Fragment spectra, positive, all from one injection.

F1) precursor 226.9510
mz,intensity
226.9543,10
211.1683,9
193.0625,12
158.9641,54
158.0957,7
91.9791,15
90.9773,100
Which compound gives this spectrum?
Reads as inorganic or metal-containing ion. Retention 590 s.

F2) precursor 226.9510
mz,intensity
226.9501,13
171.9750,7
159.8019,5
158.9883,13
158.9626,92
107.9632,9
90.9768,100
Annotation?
Reads as salt cluster ion (C3HO4F3Na3+). A better scan would help confirm this. Retention 589 s.

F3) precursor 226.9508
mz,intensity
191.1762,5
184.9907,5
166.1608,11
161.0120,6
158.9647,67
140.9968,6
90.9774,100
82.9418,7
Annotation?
Reads as salt cluster ion (C3HO4F3Na3+). A better scan would help confirm this. Retention 576 s.

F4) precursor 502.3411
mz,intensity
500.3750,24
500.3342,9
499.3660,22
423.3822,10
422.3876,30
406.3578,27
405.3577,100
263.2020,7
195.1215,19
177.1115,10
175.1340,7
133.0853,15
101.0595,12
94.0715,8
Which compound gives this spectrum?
Tentatively CCCCCCCCCCCCCCCOCCOCCOCCOCCOS(=O)(=O)O or a related isomer (C23H48O8S, [M+NH4]+). Likely class: Organic sulfuric acids and derivatives. A better scan would help confirm this. Retention 446 s.
Candidates for C23H48O8S [M+NH4]+, with the chance of each: CCCCCCCCCCCCCCCOCCOCCOCCOCCOS(=O)(=O)O, p=58% | other, p=42%
Assigned peaks: m/z 101.0595 C5H9O2+ | m/z 133.0853 C6H13O3+ | m/z 177.1115 C8H17O4+ | m/z 195.1215 C8H19O5+ | m/z 405.3577 C23H49O5+

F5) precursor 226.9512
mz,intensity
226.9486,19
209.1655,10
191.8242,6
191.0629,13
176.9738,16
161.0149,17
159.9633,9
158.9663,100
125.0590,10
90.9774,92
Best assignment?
Reads as inorganic or metal-containing ion. Retention 584 s.

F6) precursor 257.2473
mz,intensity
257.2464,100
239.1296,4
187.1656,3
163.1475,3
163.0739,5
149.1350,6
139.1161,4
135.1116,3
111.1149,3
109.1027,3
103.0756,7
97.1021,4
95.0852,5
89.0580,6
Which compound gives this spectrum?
Composition C16H33O2+; not identified further. Retention 473 s.

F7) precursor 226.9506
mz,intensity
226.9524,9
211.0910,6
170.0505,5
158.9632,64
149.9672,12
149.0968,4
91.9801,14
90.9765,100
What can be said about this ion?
Reads as inorganic or metal-containing ion. Retention 569 s.

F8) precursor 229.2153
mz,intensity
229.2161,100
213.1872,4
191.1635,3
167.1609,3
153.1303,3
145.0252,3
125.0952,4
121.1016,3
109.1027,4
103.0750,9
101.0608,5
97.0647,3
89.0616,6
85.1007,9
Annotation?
Composition C14H29O2+; not identified further. Retention 436 s.

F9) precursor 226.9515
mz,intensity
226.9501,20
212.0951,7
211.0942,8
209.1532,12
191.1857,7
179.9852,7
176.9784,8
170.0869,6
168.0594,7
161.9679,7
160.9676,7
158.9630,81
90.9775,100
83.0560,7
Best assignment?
Reads as inorganic or metal-containing ion. Retention 581 s.

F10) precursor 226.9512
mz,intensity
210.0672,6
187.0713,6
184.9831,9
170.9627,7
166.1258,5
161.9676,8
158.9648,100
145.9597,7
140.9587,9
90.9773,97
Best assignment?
Reads as inorganic or metal-containing ion. Retention 581 s.

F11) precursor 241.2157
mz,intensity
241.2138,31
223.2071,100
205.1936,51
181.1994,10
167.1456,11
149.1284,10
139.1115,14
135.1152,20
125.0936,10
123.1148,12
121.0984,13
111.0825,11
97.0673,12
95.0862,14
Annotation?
Composition C15H29O2+; not identified further. A better scan would help confirm this. Retention 428 s.

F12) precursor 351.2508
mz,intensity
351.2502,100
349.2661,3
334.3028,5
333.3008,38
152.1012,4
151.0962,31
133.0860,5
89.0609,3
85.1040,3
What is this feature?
Composition C19H36NaO4+; not identified further. This ion alone may not settle the call. Retention 422 s.

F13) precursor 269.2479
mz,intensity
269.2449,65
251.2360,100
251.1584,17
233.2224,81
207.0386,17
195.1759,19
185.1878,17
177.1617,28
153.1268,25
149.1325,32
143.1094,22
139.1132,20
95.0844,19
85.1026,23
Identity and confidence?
Tentatively the lipid FA 17:1 (C17H32O2, [M+H]+). Retention 462 s.

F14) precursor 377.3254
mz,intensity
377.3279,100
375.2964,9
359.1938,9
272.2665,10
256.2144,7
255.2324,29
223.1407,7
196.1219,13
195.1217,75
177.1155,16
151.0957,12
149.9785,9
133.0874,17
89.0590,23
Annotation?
Likely formula C21H44O5 ([M+H]+, ion C21H45O5+). Retention 437 s.

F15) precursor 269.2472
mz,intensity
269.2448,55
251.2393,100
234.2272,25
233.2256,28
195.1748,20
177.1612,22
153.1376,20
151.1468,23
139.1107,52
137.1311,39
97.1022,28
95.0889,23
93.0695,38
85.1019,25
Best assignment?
Composition C17H33O2+; not identified further. Retention 464 s.

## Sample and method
Source given for the study: Homo sapiens
Acquired on: maXis
Study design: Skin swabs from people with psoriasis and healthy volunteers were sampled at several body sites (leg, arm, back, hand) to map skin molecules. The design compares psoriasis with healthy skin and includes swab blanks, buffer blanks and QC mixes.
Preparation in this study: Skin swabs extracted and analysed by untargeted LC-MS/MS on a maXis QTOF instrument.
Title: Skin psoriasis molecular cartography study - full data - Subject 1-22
